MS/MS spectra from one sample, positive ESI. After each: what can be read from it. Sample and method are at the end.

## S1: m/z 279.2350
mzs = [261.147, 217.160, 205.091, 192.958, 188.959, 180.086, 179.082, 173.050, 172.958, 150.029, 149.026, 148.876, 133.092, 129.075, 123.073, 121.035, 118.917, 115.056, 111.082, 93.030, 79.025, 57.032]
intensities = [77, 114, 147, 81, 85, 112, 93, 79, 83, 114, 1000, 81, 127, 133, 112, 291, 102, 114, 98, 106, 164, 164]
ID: Fragments with one fitting formula: 111.082 C7H11O+, 57.032 C3H5O+. No formula scored well. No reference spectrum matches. tR 447 s.

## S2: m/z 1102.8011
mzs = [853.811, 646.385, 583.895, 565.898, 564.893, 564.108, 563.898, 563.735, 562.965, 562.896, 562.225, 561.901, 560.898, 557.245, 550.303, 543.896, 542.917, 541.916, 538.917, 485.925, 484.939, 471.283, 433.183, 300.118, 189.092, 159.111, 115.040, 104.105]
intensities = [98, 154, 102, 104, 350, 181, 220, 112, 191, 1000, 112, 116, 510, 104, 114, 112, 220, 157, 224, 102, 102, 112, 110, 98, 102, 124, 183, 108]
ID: No formula scored well. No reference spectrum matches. tR 302 s.

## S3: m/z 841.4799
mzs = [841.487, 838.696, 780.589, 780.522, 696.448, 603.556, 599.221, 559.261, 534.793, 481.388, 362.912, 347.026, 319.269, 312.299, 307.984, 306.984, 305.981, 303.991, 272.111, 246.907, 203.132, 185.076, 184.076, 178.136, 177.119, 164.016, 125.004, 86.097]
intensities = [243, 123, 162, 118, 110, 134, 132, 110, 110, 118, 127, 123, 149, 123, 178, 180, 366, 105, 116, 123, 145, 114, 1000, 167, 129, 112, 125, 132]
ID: Fragments with one fitting formula: 86.097 C5H12N+. No formula scored well. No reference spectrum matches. tR 556 s.

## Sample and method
Instrument: maXis
Run type: blank
Title: CF Strains ASM Media
